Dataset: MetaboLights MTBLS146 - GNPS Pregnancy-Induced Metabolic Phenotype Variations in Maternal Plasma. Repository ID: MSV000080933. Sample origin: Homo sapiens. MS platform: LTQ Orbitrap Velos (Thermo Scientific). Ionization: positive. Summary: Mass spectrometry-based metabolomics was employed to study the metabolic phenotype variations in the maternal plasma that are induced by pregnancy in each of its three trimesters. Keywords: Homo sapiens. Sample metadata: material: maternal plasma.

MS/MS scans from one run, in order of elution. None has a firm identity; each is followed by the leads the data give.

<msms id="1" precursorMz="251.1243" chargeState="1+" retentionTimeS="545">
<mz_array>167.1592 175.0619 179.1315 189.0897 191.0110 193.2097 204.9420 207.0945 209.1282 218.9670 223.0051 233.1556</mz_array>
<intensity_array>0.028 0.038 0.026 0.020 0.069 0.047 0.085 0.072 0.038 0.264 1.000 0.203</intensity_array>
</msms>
Tentative composition C12H20NaO4+. Another ion of the same compound would help confirm this. Much of the strong signal is not assigned to this ion.

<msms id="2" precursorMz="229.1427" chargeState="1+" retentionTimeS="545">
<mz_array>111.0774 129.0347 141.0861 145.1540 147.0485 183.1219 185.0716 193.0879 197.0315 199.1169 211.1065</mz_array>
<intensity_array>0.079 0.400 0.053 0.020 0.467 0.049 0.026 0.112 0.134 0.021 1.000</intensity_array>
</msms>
Tentative composition C12H21O4+. A better scan would help confirm this. Much of the strong signal is not assigned to this ion.

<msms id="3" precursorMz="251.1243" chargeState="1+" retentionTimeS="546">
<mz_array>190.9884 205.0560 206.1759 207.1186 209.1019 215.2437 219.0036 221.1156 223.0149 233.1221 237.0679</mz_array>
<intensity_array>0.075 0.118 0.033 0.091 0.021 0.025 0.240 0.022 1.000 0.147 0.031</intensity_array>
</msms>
Tentative composition C12H20NaO4+. Another ion of the same compound would help confirm this. Much of the strong signal is not assigned to this ion.

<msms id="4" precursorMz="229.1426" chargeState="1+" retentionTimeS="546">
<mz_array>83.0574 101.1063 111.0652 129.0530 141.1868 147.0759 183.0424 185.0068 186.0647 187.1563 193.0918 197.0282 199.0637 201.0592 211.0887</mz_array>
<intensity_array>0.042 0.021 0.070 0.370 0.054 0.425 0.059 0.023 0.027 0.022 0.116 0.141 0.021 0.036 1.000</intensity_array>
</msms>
Tentative composition C12H21O4+. A better scan would help confirm this. Much of the strong signal is not assigned to this ion.

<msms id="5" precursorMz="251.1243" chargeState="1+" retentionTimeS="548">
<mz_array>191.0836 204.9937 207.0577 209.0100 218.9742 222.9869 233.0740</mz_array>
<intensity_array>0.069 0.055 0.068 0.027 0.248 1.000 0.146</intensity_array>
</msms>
The ion is C12H20NaO4+. Another ion of the same compound would help confirm this. Much of the strong signal is not assigned to this ion.

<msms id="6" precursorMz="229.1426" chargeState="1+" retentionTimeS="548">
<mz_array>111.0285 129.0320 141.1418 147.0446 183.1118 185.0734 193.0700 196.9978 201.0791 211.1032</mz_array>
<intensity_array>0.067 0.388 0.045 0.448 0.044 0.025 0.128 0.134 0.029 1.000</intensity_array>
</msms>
Tentative composition C12H21O4+. A better scan would help confirm this. Much of the strong signal is not assigned to this ion.

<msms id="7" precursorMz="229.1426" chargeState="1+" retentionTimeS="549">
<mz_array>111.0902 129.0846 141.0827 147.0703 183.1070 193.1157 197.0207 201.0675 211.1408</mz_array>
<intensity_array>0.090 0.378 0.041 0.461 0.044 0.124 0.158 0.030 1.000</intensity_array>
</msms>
Tentative composition C12H21O4+. A better scan would help confirm this. Much of the strong signal is not assigned to this ion.

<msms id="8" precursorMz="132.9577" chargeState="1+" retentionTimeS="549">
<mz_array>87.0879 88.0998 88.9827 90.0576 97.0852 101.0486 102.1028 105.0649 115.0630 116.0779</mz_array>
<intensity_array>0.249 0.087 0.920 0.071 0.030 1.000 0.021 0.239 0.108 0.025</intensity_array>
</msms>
Reads as inorganic or metal-containing ion. A better scan would help confirm this. Estimated probability 0.70.

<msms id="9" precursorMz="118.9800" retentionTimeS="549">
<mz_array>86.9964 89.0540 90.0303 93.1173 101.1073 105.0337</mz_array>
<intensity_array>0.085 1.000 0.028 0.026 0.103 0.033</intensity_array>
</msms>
Reads as inorganic or metal-containing ion. A better scan would help confirm this. Estimated probability 0.78.

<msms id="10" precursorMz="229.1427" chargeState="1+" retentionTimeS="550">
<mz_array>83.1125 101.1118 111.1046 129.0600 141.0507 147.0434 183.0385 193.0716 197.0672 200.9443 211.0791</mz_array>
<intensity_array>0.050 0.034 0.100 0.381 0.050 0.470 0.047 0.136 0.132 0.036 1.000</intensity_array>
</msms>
Tentative composition C12H21O4+. A better scan would help confirm this. Much of the strong signal is not assigned to this ion.

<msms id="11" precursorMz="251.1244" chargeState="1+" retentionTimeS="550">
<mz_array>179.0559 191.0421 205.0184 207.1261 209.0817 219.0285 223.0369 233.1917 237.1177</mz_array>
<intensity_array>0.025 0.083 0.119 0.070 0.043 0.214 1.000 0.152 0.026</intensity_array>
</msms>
Tentative composition C12H20NaO4+. Another ion of the same compound would help confirm this. Much of the strong signal is not assigned to this ion.

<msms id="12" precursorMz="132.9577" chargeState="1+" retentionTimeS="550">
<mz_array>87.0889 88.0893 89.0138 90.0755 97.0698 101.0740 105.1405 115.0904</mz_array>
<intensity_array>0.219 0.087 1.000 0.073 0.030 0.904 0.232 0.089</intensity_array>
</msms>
Reads as inorganic or metal-containing ion. A better scan would help confirm this. Estimated probability 0.71.

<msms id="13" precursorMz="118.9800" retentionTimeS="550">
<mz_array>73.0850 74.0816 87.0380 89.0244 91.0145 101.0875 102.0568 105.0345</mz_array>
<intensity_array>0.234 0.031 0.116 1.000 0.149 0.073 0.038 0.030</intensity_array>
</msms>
Reads as inorganic or metal-containing ion. A better scan would help confirm this. Estimated probability 0.78.

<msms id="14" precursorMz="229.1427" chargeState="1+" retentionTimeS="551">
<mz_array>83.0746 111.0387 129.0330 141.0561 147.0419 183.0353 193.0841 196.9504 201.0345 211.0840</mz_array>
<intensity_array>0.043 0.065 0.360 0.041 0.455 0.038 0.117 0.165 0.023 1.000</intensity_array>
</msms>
Tentative composition C12H21O4+. A better scan would help confirm this. Much of the strong signal is not assigned to this ion.

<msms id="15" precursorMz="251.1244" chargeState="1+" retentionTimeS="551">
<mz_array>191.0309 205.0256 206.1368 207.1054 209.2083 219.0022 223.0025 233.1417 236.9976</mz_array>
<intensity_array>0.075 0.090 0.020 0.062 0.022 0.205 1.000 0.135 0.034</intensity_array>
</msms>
Tentative composition C12H20NaO4+. Another ion of the same compound would help confirm this. Much of the strong signal is not assigned to this ion.

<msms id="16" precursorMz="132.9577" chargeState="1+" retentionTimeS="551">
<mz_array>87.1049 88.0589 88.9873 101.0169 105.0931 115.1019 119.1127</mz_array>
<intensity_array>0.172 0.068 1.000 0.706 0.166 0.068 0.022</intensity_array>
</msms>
Reads as inorganic or metal-containing ion. A better scan would help confirm this. Estimated probability 0.78.

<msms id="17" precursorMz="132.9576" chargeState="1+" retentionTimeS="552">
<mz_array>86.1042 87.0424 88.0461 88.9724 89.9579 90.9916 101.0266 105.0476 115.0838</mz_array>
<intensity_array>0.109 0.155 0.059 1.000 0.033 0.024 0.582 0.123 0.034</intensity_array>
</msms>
Reads as inorganic or metal-containing ion. A better scan would help confirm this. Estimated probability 0.69.

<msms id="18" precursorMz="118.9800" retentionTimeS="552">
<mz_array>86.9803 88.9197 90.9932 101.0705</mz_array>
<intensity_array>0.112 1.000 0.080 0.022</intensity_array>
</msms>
Reads as inorganic or metal-containing ion. Estimated probability 0.65.

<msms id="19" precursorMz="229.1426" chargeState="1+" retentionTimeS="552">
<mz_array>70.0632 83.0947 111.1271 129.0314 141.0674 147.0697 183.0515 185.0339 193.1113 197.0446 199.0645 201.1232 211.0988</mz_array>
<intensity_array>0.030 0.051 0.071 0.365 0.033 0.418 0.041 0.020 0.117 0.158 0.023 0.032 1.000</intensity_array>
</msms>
The ion is C12H21O4+. A better scan would help confirm this. Much of the strong signal is not assigned to this ion.

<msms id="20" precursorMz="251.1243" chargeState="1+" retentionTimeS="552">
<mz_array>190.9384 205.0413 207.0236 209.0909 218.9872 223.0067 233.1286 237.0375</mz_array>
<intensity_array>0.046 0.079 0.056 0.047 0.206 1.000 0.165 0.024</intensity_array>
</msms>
Tentative composition C12H20NaO4+. Another ion of the same compound would help confirm this. Much of the strong signal is not assigned to this ion.

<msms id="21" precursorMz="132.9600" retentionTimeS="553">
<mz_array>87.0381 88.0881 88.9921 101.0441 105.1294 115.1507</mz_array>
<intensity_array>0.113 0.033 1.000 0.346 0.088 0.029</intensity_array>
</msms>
Reads as inorganic or metal-containing ion. A better scan would help confirm this. Estimated probability 0.78.

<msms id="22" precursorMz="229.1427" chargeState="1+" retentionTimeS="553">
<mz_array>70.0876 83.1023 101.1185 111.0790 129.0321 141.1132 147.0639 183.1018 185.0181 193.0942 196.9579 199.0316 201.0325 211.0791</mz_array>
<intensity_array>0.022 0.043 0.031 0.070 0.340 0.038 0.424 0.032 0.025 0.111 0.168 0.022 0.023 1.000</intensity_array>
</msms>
Tentative composition C12H21O4+. A better scan would help confirm this. Much of the strong signal is not assigned to this ion.

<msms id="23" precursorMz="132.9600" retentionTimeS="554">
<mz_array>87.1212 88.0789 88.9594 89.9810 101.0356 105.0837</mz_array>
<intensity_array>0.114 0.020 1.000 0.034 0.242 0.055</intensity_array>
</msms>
Reads as inorganic or metal-containing ion. A better scan would help confirm this. Estimated probability 0.78.

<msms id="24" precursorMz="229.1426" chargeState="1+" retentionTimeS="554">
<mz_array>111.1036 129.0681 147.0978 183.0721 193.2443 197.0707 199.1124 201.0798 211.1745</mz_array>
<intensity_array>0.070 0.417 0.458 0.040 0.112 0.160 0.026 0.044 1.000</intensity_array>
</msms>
Tentative composition C12H21O4+. A better scan would help confirm this. Much of the strong signal is not assigned to this ion.

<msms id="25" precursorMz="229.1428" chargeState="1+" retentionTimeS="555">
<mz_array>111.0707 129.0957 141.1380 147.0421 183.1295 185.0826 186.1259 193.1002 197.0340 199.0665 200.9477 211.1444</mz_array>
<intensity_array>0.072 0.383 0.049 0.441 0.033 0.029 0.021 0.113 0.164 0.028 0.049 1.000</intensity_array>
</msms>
Tentative composition C12H21O4+. A better scan would help confirm this. Much of the strong signal is not assigned to this ion.
